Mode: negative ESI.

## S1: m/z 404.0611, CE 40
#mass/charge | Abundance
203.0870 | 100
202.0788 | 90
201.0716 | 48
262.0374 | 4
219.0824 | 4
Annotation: Reads as copper adduct ion (CuC12H23NO10-). Retention time: 7.2 min.

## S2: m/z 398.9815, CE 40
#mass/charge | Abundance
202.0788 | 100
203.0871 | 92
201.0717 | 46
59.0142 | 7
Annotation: Reads as copper adduct ion (CuC12H16O9S-). The spectrum may be mixed. Retention time: 7.7 min.

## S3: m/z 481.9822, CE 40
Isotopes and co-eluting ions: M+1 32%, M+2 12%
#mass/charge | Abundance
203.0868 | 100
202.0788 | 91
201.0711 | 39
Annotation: Reads as copper adduct ion (CuC15H17NO11S-). Retention time: 8.5 min.

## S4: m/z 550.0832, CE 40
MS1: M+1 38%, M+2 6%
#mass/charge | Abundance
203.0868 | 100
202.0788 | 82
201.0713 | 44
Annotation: Unassigned. Retention time: 7.1 min.

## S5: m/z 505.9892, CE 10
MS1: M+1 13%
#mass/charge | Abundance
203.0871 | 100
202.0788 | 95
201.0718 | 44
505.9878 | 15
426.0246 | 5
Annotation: Reads as copper adduct ion (CuC13H18N3O12Cl-). Retention time: 7.1 min.

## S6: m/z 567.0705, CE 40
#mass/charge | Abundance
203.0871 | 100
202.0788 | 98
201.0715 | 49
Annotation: Candidate ion formulas, none certain: C26H19N2O11S- 0.10. Retention time: 7.2 min.

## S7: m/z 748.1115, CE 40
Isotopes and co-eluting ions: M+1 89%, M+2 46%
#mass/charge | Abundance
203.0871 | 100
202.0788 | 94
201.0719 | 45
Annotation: No confident match or formula. Retention time: 7.1 min.

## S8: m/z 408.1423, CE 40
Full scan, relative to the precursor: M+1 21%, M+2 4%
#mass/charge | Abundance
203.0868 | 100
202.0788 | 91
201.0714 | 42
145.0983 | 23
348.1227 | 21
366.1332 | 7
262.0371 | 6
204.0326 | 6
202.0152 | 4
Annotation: Reads as copper adduct ion (CuC14H33O9-). Retention time: 7.2 min.

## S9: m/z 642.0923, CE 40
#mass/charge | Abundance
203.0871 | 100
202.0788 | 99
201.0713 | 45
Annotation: Candidate ion formulas, none certain: C18H29NO22P- 0.32. Retention time: 7.3 min.

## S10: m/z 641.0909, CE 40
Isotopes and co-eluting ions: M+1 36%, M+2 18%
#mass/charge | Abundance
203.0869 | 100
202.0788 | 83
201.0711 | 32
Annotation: Candidate ion formulas, none certain: C26H26O17P- 0.64. Top candidate: [M-H]- of C26H27O17P. Retention time: 8.5 min.

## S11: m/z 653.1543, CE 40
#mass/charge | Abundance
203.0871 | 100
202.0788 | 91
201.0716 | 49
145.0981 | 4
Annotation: Unknown. Retention time: 7.2 min.

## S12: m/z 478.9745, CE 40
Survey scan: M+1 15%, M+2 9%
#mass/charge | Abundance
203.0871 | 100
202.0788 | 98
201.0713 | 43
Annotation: Candidate ion formulas, none certain: C19H11O11S2- 0.20. Retention time: 8.2 min.

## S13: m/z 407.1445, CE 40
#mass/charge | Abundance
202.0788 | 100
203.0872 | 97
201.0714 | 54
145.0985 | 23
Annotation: By mass alone: 145.0985 C6H13N2O2-. Candidate ion formulas, none certain: C18H18F3N6O2- 0.11. Retention time: 7.2 min.

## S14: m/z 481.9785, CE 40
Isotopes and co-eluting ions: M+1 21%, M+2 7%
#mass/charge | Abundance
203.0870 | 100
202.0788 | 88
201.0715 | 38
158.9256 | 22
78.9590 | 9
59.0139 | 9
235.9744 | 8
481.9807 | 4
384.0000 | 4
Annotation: Ion formula C9H15N3O14P3-; adduct and structure open. Much of the strong signal is not assigned to this ion. Retention time: 7.7 min.

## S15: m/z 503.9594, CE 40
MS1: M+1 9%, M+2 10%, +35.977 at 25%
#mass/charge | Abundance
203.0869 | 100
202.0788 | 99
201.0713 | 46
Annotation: Ion formula probably C9H14N3NaO14P3-. This ion alone may not settle the call. Retention time: 7.8 min.

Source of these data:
MS platform: Thermo Orbitrap Exploris 120
Run type: pooled QC
Sample metadata: chromatography: HILIC; Atlantis Premier BEH Z-HILIC Column (2.1 × 100 mm, 1.7 μm); material: Colon
Study: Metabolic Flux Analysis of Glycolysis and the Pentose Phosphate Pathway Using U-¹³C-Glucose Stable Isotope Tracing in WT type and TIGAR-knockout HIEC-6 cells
